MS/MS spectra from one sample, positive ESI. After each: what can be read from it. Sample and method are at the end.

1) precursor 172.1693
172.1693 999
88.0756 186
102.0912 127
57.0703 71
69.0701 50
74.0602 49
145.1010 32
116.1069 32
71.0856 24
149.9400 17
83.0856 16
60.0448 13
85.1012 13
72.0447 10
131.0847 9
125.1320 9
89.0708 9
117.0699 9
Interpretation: [M+H]+ of C10H21NO, probably Decanamide, CCCCCCCCCC(N)=O. Class: Fatty Acyls. Elutes at 2.4 min.
Ranked candidates for C10H21NO [M+H]+: 0.72 Decanamide, CCCCCCCCCC(N)=O; 0.28 none of these
Peak assignments: 57.0703 C4H9+ (*CCCC); 60.0448 C2H6NO+; 69.0701 C5H9+; 71.0856 C5H11+ (*CCCCC); 72.0447 C3H6NO+; 74.0602 C3H8NO+ loss of C7H14; 83.0856 C6H11+ loss of C4H11NO; 85.1012 C6H13+ (*CCCCCC); 88.0756 C4H10NO+ (*CCCC(N)=O); 102.0912 C5H12NO+ (*CCCCC(N)=O); 116.1069 C6H14NO+ (*CCCCCC(N)=O); 125.1320 C9H17+ loss of CH5NO; 172.1693 C10H22NO+ (precursor)

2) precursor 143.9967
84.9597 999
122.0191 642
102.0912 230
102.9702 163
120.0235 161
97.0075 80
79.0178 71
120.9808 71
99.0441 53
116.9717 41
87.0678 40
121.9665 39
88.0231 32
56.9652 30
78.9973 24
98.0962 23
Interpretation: Low-mass fragments fit 79.0178 C5H3O+. Elutes at 1.6 min.

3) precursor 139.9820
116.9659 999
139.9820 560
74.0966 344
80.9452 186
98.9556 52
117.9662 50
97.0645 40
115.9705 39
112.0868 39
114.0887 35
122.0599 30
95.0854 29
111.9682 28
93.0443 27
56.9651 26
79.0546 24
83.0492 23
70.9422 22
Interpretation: Likely inorganic or metal-containing ion. A better scan would help confirm this. Elutes at 1.2 min.

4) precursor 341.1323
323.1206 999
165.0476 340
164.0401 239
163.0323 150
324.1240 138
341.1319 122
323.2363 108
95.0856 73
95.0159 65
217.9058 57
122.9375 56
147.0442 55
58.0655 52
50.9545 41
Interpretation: Ion formula probably C19H21N2O2S+. Elutes at 2.0 min.
Peak assignments: 58.0655 C3H8N+; 95.0159 C2H7O2S+; 95.0856 C7H11+; 147.0442 C9H7O2+; 163.0323 C8H7N2S+; 164.0401 C8H8N2S+•; 165.0476 C8H9N2S+; 323.1206 C19H19N2OS+ loss of H2O; 341.1319 C19H21N2O2S+ (precursor)

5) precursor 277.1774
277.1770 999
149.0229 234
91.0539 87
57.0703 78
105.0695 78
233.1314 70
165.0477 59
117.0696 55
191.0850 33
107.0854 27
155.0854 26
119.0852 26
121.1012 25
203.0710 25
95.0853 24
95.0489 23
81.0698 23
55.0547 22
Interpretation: Ion formula probably C15H26NaO3+. Elutes at 2.4 min.

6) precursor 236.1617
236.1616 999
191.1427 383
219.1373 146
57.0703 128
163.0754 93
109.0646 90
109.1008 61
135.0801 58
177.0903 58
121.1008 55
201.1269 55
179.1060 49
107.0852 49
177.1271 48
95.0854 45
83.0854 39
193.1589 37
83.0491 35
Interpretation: Low-mass fragments fit 109.1008 C8H13+, 95.0854 C7H11+, 83.0854 C6H11+, 83.0491 C5H7O+, 57.0703 C4H9+. Elutes at 2.2 min.

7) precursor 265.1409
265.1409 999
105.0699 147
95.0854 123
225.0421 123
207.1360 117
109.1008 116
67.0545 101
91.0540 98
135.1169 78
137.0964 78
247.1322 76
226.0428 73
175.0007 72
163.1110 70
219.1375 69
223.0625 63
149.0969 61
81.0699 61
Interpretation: Ion formula probably C13H22NaO4+. Elutes at 2.2 min.
Peak assignments: 67.0545 C5H7+; 81.0699 C6H9+; 91.0540 C7H7+; 95.0854 C7H11+; 105.0699 C8H9+; 109.1008 C8H13+; 135.1169 C10H15+; 137.0964 C9H13O+; 149.0969 C10H13O+; 163.1110 C11H15O+; 207.1360 C11H20NaO2+ loss of C2H2O2; 265.1409 C13H22NaO4+ (precursor)

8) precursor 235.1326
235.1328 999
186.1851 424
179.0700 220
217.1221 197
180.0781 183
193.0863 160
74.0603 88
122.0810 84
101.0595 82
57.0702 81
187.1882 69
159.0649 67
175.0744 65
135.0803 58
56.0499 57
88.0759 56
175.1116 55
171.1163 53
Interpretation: Ion formula probably C14H19O3+. Elutes at 2.1 min.
Peak assignments: 57.0702 C4H9+; 101.0595 C5H9O2+; 135.0803 C9H11O+; 171.1163 C13H15+ loss of CH2O2 + H2O; 175.0744 C11H11O2+ loss of C3H8O; 175.1116 C12H15O+ loss of C2H4O2; 179.0700 C10H11O3+ loss of C4H8; 180.0781 C10H12O3+•; 193.0863 C11H13O3+ loss of C3H6; 217.1221 C14H17O2+ loss of H2O; 235.1328 C14H19O3+ (precursor)

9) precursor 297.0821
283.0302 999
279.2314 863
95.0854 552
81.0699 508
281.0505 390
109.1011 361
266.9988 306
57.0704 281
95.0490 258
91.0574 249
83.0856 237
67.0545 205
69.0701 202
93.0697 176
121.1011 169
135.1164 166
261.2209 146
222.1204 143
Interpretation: Low-mass fragments fit 95.0854 C7H11+, 95.0490 C6H7O+, 93.0697 C7H9+, 83.0856 C6H11+, 81.0699 C6H9+, 69.0701 C5H9+, 67.0545 C5H7+, 57.0704 C4H9+. Elutes at 2.4 min.

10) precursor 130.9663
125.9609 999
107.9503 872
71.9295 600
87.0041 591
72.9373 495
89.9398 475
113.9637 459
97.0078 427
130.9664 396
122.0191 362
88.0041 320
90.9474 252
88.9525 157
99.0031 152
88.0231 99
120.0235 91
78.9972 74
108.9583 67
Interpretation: Likely iron adduct ion: FeC2H5NO2+. Elutes at 1.1 min.

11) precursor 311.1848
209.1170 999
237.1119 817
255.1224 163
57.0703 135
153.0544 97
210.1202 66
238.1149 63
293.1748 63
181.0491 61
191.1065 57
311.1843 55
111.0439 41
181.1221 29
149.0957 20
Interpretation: Ion C17H27O5+, likely [M+H]+ of C17H26O5; structure open. Elutes at 2.4 min.
Peak assignments: 57.0703 C4H9+; 111.0439 C6H7O2+; 153.0544 C8H9O3+; 181.0491 C9H9O4+; 191.1065 C12H15O2+; 209.1170 C12H17O3+; 237.1119 C13H17O4+ loss of C4H10O; 255.1224 C13H19O5+ loss of C4H8; 293.1748 C17H25O4+ loss of H2O; 311.1843 C17H27O5+ (precursor)

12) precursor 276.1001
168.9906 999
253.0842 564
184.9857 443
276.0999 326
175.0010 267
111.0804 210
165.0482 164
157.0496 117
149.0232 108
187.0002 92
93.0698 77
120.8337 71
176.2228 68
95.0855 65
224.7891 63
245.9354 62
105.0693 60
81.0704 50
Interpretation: Low-mass fragments fit 157.0496 C7H9O4+, 111.0804 C7H11O+, 105.0693 C8H9+, 95.0855 C7H11+, 93.0698 C7H9+, 81.0704 C6H9+. Elutes at 2.2 min.

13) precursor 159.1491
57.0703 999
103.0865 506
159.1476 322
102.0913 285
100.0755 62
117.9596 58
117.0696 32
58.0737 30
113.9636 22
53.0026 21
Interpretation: [M+H]+ of C8H18N2O; probably N-Nitrosodibutylamine (NDBA), CCCCN(CCCC)N=O or a near isomer. Class: Organonitrogen compounds. Elutes at 2.4 min.
Ranked candidates for C8H18N2O [M+H]+: 0.38 N-Nitrosodibutylamine (NDBA), CCCCN(CCCC)N=O; 0.09 N,N-bis(2-methylpropyl)nitrous amide, CC(C)CN(CC(C)C)N=O; 0.53 none of these
Peak assignments: 57.0703 C4H9+; 100.0755 C5H10NO+ loss of C3H9N; 102.0913 C5H12NO+ loss of C3H7N; 103.0865 C4H11N2O+ loss of C4H8; 159.1476 C8H19N2O+ (precursor)

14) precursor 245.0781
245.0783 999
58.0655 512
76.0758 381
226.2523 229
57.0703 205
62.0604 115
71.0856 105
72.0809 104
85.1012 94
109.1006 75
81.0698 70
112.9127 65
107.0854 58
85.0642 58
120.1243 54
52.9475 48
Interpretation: Low-mass fragments fit 109.1006 C8H13+, 107.0854 C8H11+, 85.1012 C6H13+, 81.0698 C6H9+, 76.0758 C3H10NO+, 72.0809 C4H10N+, 71.0856 C5H11+, 62.0604 C2H8NO+, 58.0655 C3H8N+, 57.0703 C4H9+. Elutes at 2.3 min.

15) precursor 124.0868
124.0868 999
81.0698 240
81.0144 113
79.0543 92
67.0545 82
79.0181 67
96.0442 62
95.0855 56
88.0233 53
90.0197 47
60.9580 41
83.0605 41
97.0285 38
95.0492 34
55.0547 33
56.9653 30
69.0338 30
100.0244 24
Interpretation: Ion C6H10N3+, likely [M+H]+ of C6H9N3; structure open. Elutes at 2.1 min.

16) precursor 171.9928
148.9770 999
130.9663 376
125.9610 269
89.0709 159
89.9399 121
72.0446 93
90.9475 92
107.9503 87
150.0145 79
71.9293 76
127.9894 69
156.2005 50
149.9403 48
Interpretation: Likely inorganic or metal-containing ion. Elutes at 1.5 min.

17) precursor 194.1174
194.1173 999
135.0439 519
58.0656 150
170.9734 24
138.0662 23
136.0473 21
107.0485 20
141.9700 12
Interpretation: Tentatively (4-carboxyphenyl)methyl-trimethylazanium, C[N+](C)(C)Cc1ccc(C(=O)O)cc1 or a related isomer (C11H16NO2, [M]+). Elutes at 1.6 min.
Ranked candidates for C11H16NO2 [M]+: 0.35 (4-carboxyphenyl)methyl-trimethylazanium, C[N+](C)(C)Cc1ccc(C(=O)O)cc1; 0.06 (3-carboxyphenyl)methyl-trimethylazanium, C[N+](C)(C)Cc1cccc(C(=O)O)c1; 0.59 none of these
Peak assignments: 58.0656 C3H8N+; 135.0439 C8H7O2+ loss of C3H9N; 194.1173 C11H16NO2+ (precursor)

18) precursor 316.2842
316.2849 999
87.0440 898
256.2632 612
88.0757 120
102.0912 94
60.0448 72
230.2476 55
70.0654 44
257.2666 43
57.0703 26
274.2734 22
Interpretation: Tentatively 2-[dodecyl(2-hydroxyethyl)amino]ethyl acetate, CCCCCCCCCCCCN(CCO)CCOC(C)=O or a related isomer (C18H37NO3, [M+H]+). Elutes at 2.4 min.
Ranked candidates for C18H37NO3 [M+H]+: 0.35 2-[dodecyl(2-hydroxyethyl)amino]ethyl acetate, CCCCCCCCCCCCN(CCO)CCOC(C)=O; 0.65 none of these
Peak assignments: 60.0448 C2H6NO+; 70.0654 C4H8N+; 87.0440 C4H7O2+; 88.0757 C4H10NO+; 102.0912 C5H12NO+; 230.2476 C14H32NO+ loss of C4H6O2; 256.2632 C16H34NO+ loss of C2H4O2; 316.2849 C18H38NO3+ (precursor)

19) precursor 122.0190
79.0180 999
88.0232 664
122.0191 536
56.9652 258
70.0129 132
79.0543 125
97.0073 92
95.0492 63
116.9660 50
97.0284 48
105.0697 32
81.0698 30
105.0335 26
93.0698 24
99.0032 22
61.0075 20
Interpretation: No confident match or formula. Elutes at 1.2 min.

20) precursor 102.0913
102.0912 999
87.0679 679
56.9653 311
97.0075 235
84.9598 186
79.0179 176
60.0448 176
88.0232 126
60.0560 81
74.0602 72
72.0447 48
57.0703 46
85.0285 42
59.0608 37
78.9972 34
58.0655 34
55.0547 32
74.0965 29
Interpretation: The ion is C5H12NO+. Elutes at 1.1 min.

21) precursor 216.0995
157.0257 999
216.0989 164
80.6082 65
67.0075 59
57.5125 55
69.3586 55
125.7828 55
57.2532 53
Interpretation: The ion is C11H15NNaO2+. Another ion of the same compound would help confirm this. Elutes at 1.8 min.
Peak assignments: 157.0257 C8H6NaO2+ loss of C3H9N; 216.0989 C11H15NNaO2+ (precursor)

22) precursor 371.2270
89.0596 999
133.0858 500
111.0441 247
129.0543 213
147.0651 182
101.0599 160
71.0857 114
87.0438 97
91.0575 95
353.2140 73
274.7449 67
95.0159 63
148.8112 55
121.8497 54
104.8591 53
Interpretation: [M+H]+ of C16H34O9, probably Octaethylene glycol, OCCOCCOCCOCCOCCOCCOCCOCCO. Elutes at 1.9 min.
Ranked candidates for C16H34O9 [M+H]+: 0.84 Octaethylene glycol, OCCOCCOCCOCCOCCOCCOCCOCCO; 0.16 none of these
Peak assignments: 71.0857 C5H11+; 87.0438 C4H7O2+; 89.0596 C4H9O2+ (*CCOCCO); 101.0599 C5H9O2+; 111.0441 C6H7O2+; 129.0543 C6H9O3+; 133.0858 C6H13O3+ (*CCOCCOCCO); 147.0651 C6H11O4+

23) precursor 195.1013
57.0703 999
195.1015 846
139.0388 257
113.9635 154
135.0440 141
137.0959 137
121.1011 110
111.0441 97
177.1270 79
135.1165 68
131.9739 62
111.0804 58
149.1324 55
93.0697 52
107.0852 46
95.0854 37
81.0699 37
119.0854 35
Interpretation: Ion C11H15O3+, likely [M+H]+ of C11H14O3; structure open. Elutes at 2.3 min.
Peak assignments: 57.0703 C4H9+; 93.0697 C7H9+; 107.0852 C8H11+ loss of C3H4O3; 111.0441 C6H7O2+ loss of C5H8O; 111.0804 C7H11O+ loss of C4H4O2; 121.1011 C9H13+ loss of C2H2O3; 135.0440 C8H7O2+ loss of C3H8O; 137.0959 C9H13O+ loss of C2H2O2; 139.0388 C7H7O3+ loss of C4H8; 195.1015 C11H15O3+ (precursor)

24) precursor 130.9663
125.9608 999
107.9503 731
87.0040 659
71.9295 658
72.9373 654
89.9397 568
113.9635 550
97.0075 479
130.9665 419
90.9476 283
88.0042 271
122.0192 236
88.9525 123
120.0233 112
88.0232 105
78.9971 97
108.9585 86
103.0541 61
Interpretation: Likely iron adduct ion: FeC2H5NO2+. Elutes at 1.6 min.

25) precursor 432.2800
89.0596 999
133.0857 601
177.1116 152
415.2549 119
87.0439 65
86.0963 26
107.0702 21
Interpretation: [M+NH4]+ of C18H38O10, probably Nonaethylene glycol, OCCOCCOCCOCCOCCOCCOCCOCCOCCO. Class: Organooxygen compounds. Elutes at 1.9 min.
Ranked candidates for C18H38O10 [M+NH4]+: 0.87 Nonaethylene glycol, OCCOCCOCCOCCOCCOCCOCCOCCOCCO; 0.13 none of these
Peak assignments: 87.0439 C4H7O2+; 89.0596 C4H9O2+ (*CCOCCO); 133.0857 C6H13O3+ (*CCOCCOCCO); 177.1116 C8H17O4+ (*CCOCCOCCOCCO)

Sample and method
Mass spectrometer: Q Exactive
This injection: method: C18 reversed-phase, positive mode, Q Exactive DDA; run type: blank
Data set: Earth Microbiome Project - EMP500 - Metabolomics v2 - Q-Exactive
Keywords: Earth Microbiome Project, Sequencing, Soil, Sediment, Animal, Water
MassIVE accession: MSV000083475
